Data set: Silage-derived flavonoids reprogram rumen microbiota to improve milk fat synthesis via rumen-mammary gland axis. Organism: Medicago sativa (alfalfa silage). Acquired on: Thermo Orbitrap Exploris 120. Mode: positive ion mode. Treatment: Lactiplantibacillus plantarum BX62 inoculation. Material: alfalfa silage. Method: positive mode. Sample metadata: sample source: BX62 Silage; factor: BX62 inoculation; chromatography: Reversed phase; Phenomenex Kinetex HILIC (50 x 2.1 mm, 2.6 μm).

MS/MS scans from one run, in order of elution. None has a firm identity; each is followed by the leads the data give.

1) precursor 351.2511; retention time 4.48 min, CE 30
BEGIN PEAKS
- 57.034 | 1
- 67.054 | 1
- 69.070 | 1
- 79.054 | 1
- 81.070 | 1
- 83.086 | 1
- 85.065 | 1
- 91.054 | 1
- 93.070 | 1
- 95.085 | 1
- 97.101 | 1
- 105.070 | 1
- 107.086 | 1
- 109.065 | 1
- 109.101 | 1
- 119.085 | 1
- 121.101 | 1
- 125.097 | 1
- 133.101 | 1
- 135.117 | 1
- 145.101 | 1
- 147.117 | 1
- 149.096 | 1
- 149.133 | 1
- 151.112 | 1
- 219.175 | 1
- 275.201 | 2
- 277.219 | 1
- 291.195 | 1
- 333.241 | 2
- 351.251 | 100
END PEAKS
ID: Mass differences fit H2O to 333.241. Fragments with one fitting formula: 151.112 C10H15O+, 149.133 C11H17+, 149.096 C10H13O+, 147.117 C11H15+, 145.101 C11H13+, 135.117 C10H15+, 133.101 C10H13+, 125.097 C8H13O+, 121.101 C9H13+, 119.085 C9H11+, 109.101 C8H13+, 109.065 C7H9O+, 107.086 C8H11+, 105.070 C8H9+, 97.101 C7H13+, 95.085 C7H11+, 93.070 C7H9+, 91.054 C7H7+, 85.065 C5H9O+, 83.086 C6H11+, 81.070 C6H9+, 79.054 C6H7+, 69.070 C5H9+, 67.054 C5H7+, 57.034 C3H5O+.

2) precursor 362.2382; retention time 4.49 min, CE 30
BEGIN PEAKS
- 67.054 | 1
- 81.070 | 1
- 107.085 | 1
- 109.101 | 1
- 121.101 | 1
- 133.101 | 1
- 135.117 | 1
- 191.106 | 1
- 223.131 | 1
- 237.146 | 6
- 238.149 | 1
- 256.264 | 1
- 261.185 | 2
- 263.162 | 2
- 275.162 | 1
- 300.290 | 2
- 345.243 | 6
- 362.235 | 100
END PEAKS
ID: The ion is C20H34NaO4+. What was isolated is the M+1 isotope of that ion.

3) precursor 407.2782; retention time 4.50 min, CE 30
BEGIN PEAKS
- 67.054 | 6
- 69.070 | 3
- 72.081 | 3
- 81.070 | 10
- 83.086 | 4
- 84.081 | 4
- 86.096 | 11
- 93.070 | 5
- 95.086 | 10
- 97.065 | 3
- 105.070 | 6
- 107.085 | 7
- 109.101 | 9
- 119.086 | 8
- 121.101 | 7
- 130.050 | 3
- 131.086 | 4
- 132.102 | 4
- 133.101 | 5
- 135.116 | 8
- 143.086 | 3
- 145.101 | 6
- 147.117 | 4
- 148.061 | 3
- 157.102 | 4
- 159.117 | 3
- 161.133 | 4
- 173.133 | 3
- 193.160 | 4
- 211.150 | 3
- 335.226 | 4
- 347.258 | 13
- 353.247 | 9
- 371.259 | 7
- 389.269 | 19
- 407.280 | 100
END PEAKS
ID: Mass differences fit H2O to 389.269, 3 H2O to 353.247, C2H4O2 to 347.258. Fragments with one fitting formula: 173.133 C13H17+, 159.117 C12H15+, 157.102 C12H13+, 148.061 C5H10NO4+, 147.117 C11H15+, 145.101 C11H13+, 135.116 C10H15+, 133.101 C10H13+, 132.102 C6H14NO2+, 131.086 C10H11+, 130.050 C5H8NO3+, 121.101 C9H13+, 119.086 C9H11+, 109.101 C8H13+, 107.085 C8H11+, 105.070 C8H9+, 97.065 C6H9O+, 95.086 C7H11+, 93.070 C7H9+, 86.096 C5H12N+, 84.081 C5H10N+, 83.086 C6H11+, 81.070 C6H9+, 72.081 C4H10N+, 69.070 C5H9+, 67.054 C5H7+.

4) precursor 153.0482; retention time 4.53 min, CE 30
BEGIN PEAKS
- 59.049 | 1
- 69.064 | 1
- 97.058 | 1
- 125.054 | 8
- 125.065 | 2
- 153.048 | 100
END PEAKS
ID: Mass differences fit CO to 125.054.

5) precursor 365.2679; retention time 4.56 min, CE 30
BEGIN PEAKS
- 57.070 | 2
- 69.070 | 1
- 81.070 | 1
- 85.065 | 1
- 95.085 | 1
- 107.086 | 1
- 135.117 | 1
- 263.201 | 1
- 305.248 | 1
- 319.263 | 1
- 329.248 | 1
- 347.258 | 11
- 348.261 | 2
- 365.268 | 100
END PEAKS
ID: Best ion formula, uncertain: C20H38NaO4+. This ion alone may not settle the call.

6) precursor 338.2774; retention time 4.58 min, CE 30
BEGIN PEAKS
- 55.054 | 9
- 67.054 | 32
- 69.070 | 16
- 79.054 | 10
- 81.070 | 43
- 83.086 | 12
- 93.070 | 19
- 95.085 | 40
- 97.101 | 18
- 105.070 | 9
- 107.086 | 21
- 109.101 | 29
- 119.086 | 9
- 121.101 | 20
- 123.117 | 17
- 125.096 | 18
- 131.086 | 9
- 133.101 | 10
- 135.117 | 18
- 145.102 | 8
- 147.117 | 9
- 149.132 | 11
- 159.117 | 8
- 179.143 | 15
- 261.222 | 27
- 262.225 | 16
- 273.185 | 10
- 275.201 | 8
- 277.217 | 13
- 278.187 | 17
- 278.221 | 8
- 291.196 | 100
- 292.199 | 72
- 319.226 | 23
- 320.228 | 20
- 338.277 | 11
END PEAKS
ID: Best ion formula, uncertain: C21H37O3+. What was isolated is the M+1 isotope of that ion. The spectrum may be mixed.

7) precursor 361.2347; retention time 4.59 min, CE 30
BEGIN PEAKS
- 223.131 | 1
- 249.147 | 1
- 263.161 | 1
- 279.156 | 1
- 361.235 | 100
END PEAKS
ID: Ion C20H34NaO4+, likely [M+Na]+ of C20H34O4; structure open.
Annotated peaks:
  361.235 C20H34NaO4+ precursor
  279.156 C14H24NaO4+ (loss of C6H10)
  263.161 C14H24NaO3+ (loss of C6H10O)
  249.147 C13H22NaO3+
  223.131 C11H20NaO3+

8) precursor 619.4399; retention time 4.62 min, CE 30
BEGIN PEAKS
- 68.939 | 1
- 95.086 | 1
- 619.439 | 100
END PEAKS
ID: The ion is C31H64NaO10+. This ion alone may not settle the call.

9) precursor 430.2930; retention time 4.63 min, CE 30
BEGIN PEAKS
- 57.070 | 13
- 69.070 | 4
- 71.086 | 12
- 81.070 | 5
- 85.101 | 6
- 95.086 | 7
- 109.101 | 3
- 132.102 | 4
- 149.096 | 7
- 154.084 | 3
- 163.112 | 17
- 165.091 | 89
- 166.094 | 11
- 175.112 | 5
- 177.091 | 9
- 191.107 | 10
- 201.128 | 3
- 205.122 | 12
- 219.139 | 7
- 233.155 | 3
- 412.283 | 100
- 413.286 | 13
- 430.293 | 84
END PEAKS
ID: Tentative formulas, best first: C24H41NNaO4+ (score 0.45, explains 90%). Mass differences fit H2O to 412.283. Fragments with one fitting formula: 163.112 C11H15O+, 149.096 C10H13O+, 95.086 C7H11+, 85.101 C6H13+, 81.070 C6H9+, 71.086 C5H11+, 57.070 C4H9+.

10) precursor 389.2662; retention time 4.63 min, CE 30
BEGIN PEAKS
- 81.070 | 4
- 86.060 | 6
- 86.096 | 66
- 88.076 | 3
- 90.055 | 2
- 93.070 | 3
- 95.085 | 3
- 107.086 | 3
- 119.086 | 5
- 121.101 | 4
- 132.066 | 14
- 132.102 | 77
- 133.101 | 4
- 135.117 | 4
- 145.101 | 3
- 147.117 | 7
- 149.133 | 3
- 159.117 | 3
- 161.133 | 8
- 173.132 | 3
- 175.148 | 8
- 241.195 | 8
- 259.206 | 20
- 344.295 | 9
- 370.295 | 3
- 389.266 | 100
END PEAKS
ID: Fragments with one fitting formula: 161.133 C12H17+, 147.117 C11H15+, 135.117 C10H15+, 133.101 C10H13+, 132.102 C6H14NO2+, 132.066 C5H10NO3+, 121.101 C9H13+, 119.086 C9H11+, 86.096 C5H12N+, 86.060 C4H8NO+.

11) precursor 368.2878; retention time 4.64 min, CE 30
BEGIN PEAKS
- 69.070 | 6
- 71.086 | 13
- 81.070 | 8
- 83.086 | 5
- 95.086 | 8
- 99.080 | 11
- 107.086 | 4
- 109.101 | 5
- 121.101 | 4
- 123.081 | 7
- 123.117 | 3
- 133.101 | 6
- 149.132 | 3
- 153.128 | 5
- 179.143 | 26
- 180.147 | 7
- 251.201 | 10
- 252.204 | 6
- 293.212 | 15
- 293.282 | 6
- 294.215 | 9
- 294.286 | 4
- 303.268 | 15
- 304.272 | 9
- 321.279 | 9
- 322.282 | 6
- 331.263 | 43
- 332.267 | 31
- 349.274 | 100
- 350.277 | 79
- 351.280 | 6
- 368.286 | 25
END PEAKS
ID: Ion C22H39O4+, likely [M+H]+ of C22H38O4; structure open. What was isolated is the M+1 isotope of that ion.

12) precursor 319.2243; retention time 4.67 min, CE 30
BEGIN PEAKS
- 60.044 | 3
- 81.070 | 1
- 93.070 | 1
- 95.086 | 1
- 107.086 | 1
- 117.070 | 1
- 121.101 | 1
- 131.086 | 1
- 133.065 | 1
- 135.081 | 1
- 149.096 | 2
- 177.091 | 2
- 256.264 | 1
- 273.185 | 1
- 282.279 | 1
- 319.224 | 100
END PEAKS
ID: The ion is C18H32NaO3+. This ion alone may not settle the call.
Annotated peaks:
  319.224 C18H32NaO3+ precursor
  149.096 C10H13O+
  135.081 C9H11O+
  133.065 C9H9O+
  131.086 C10H11+
  121.101 C9H13+
  117.070 C9H9+
  107.086 C8H11+
  95.086 C7H11+
  93.070 C7H9+
  81.070 C6H9+

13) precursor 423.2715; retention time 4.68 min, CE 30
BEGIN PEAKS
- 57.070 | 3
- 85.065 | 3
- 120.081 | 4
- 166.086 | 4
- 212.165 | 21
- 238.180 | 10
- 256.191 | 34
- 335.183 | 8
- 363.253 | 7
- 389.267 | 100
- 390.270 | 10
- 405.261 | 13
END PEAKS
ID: Best ion formula, uncertain: C22H40NaO6+. This ion alone may not settle the call.

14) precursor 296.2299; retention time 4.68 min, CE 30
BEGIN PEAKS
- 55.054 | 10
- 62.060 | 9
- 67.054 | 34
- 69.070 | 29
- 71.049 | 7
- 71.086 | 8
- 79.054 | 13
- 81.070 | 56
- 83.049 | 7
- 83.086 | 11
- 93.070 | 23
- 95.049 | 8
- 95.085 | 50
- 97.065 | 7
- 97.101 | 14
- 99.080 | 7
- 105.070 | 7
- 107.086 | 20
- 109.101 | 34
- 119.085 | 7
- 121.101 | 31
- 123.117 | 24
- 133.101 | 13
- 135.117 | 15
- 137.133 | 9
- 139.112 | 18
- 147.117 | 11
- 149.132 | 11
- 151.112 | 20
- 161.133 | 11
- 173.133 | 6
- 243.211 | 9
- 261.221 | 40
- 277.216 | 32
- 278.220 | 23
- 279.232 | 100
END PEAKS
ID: The ion is C18H31O3+. What was isolated is the M+1 isotope of that ion.

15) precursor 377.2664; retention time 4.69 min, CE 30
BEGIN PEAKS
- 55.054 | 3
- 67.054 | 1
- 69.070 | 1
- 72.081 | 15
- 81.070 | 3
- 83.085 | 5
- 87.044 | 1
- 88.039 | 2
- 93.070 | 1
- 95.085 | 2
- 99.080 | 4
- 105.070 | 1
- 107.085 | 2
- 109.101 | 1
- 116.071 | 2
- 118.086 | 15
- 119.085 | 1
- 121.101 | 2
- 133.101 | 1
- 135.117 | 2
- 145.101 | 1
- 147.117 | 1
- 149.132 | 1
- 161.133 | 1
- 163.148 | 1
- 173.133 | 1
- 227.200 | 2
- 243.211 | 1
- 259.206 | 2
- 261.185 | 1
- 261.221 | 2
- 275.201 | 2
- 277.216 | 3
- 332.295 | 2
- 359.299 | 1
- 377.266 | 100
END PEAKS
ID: The ion is C21H38NaO4+. This ion alone may not settle the call.

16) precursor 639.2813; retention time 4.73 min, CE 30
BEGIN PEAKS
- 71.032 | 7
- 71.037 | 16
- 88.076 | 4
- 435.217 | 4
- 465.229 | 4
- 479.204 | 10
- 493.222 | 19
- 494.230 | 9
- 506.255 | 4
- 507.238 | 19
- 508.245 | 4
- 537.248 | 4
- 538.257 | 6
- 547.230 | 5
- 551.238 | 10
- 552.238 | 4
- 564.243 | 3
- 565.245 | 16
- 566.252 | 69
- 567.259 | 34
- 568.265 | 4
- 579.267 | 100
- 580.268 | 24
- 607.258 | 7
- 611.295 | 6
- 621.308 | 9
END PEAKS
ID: Ion C36H39N4O7+, likely [M+H]+ of C36H38N4O7; structure open. Class: Tetrapyrroles and derivatives.
Annotated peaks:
  607.258 C35H35N4O6+ (loss of CH4O)
  567.259 C33H35N4O5+ (loss of C3H4O2)
  565.245 C33H33N4O5+ (loss of C3H6O2)
  552.238 C34H34NO6+ (loss of C2H5N3O)
  508.245 C28H34N3O6+
  494.230 C27H32N3O6+
  479.204 C26H29N3O6+•
  465.229 C29H29N4O2+
  88.076 C4H10NO+
